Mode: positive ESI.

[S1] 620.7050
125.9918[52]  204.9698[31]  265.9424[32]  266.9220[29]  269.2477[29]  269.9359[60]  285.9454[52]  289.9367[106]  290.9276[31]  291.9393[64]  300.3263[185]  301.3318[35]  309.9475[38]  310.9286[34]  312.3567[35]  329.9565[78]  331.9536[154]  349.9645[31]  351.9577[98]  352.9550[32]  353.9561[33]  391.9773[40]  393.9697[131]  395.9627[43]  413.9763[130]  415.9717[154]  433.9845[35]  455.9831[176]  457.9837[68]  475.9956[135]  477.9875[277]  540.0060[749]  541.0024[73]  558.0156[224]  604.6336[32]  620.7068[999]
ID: Reads as inorganic or metal-containing ion. Estimated probability 0.80. tR 579 s.

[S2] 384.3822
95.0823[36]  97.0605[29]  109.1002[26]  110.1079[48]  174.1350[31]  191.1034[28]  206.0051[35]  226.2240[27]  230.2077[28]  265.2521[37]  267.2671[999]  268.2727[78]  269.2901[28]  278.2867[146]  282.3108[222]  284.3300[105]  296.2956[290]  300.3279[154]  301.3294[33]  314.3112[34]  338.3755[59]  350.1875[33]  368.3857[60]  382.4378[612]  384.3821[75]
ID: Best ion formula, uncertain: C24H50NO2+. A better scan would help confirm this. tR 558 s.

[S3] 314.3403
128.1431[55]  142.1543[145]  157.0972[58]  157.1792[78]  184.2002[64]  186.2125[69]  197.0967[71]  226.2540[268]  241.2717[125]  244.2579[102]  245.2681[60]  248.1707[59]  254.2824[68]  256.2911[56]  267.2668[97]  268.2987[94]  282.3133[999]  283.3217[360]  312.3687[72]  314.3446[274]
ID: Neutral losses: CH4O to 282.3133. Small ions: 128.1431 C8H18N+. Formula candidates: C20H44NO+, score 0.47. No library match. tR 583 s.

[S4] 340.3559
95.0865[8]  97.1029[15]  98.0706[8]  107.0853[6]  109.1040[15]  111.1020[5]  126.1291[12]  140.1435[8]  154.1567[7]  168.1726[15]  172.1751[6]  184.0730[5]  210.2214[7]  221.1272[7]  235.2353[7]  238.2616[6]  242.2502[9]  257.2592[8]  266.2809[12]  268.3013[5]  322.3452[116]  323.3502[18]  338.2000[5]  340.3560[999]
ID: Neutral losses: H2O to 322.3452. Best ion formula, uncertain: C22H46NO+. Estimated probability 0.87. tR 563 s.

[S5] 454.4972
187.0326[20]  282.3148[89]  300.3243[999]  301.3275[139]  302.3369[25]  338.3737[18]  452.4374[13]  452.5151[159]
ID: Best ion formula, uncertain: C30H64NO+. Estimated probability 0.81. tR 534 s.

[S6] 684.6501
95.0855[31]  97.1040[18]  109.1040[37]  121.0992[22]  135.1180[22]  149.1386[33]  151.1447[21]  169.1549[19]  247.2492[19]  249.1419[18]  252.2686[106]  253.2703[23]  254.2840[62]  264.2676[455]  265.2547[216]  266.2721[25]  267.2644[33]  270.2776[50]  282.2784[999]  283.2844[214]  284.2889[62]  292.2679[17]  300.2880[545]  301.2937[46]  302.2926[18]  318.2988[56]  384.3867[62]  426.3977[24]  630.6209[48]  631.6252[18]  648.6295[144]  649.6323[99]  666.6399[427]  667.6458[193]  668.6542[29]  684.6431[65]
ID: Neutral losses: H2O to 666.6399, 2 H2O to 648.6295. Tentatively the lipid Cer 42:0;O4 (C42H85NO5, [M+H]+). Estimated probability 0.53. tR 553 s.

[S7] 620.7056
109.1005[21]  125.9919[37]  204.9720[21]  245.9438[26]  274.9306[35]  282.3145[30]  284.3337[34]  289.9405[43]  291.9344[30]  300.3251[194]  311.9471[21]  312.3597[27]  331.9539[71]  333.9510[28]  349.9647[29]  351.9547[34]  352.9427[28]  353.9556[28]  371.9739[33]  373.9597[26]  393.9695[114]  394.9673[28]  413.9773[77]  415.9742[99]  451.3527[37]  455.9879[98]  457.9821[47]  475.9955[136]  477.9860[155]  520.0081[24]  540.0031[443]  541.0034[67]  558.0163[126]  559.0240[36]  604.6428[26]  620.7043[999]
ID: Reads as inorganic or metal-containing ion. Estimated probability 0.80. tR 587 s.

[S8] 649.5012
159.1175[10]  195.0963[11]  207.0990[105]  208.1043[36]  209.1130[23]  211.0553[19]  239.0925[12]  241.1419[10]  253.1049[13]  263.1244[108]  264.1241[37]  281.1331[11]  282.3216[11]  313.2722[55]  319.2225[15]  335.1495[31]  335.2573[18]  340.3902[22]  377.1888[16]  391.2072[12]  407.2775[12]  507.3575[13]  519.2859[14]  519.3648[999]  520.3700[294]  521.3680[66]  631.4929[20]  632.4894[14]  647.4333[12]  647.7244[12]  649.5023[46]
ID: Best ion formula, uncertain: C37H70NaO7+. A better scan would help confirm this. Estimated probability 0.75. tR 567 s.

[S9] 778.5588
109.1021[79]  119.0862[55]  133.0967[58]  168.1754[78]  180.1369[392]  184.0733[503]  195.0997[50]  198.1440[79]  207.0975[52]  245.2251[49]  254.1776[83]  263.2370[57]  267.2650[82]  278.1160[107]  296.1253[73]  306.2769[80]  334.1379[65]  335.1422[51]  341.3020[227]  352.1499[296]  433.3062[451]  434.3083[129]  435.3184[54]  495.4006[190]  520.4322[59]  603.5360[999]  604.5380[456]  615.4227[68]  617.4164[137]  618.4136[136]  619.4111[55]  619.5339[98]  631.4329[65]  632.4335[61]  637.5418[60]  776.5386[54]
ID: Best ion formula, uncertain: C41H81NO10P+. Likely class: Glycerophospholipids. Estimated probability 0.88. tR 557 s.

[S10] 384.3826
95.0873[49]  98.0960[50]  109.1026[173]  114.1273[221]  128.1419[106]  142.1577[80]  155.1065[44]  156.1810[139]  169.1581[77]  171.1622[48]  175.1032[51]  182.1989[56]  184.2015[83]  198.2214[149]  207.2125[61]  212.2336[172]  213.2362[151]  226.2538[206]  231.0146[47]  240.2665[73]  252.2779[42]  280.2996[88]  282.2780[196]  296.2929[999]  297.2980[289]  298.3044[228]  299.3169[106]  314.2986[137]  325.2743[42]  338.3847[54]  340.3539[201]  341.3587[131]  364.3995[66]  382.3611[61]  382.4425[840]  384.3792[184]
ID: Composition C24H50NO2+; not identified further. A better scan would help confirm this. tR 543 s.

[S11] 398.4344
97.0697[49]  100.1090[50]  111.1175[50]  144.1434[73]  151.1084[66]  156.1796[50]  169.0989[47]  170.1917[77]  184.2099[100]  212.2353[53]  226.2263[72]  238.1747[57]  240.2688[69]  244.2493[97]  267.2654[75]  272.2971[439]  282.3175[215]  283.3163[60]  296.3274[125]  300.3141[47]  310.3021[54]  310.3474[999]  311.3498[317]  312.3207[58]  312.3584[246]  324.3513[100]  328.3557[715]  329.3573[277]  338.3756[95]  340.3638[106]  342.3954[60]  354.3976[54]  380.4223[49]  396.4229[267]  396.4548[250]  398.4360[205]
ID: Best ion formula, uncertain: C26H56NO+. tR 571 s.

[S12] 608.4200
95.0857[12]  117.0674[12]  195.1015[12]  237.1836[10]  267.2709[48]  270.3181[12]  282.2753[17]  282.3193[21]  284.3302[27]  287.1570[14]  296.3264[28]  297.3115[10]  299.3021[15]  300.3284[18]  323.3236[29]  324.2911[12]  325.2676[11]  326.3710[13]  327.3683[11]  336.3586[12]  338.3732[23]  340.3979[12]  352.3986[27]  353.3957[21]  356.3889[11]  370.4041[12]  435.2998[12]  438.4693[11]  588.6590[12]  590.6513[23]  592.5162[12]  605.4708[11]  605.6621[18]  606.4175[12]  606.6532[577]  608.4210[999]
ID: Best ion formula, uncertain: C36H60NNaO3P+. This ion alone may not settle the call. tR 582 s.

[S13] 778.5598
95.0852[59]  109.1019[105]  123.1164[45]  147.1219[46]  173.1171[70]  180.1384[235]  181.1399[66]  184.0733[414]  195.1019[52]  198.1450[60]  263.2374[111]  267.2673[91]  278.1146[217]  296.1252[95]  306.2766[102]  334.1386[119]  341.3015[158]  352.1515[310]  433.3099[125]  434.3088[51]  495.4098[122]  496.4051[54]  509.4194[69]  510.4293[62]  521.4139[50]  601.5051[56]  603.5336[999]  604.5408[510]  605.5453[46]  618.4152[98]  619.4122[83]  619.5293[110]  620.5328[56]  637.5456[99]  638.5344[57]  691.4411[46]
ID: Best ion formula, uncertain: C41H81NO10P+. Likely class: Glycerophospholipids. A better scan would help confirm this. Estimated probability 0.86. tR 556 s.

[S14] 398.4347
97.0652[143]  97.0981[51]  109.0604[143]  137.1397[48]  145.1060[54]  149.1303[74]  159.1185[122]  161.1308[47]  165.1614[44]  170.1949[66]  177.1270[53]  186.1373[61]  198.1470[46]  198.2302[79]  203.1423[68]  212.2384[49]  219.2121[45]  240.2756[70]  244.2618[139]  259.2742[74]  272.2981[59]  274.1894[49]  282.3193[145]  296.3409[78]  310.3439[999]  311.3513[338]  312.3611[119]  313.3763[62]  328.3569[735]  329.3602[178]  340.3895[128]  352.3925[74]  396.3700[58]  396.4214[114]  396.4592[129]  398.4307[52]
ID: Best ion formula, uncertain: C26H56NO+. tR 574 s.

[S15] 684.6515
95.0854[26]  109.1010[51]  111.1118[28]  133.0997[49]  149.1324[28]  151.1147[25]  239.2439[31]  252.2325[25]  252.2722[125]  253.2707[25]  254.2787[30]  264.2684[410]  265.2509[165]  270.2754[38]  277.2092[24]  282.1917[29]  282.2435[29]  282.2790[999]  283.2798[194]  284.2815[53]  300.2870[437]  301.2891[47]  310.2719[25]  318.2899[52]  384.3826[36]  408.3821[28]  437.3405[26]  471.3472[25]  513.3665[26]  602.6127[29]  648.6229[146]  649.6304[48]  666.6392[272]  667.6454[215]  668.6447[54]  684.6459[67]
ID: Neutral losses: H2O to 666.6392. Tentatively the lipid Cer 42:0;O4 (C42H85NO5, [M+H]+). Estimated probability 0.52. tR 551 s.

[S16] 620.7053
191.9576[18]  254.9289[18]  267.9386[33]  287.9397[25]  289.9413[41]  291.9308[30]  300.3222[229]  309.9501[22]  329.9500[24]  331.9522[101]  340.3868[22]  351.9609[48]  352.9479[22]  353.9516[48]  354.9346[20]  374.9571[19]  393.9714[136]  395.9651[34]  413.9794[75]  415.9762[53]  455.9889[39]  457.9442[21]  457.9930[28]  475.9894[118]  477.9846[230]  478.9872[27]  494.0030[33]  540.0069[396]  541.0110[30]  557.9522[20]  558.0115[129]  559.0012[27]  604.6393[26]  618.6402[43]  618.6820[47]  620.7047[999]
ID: Reads as inorganic or metal-containing ion. Estimated probability 0.80. tR 583 s.

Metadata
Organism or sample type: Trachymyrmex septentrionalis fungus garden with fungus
Mass spectrometer: maXis
Run details: strain: JKS1884; method: C18 reverse phase, ESI positive, maXis Q-TOF; extract: dichloromethane-methanol 2:1; material: fungus garden
Project: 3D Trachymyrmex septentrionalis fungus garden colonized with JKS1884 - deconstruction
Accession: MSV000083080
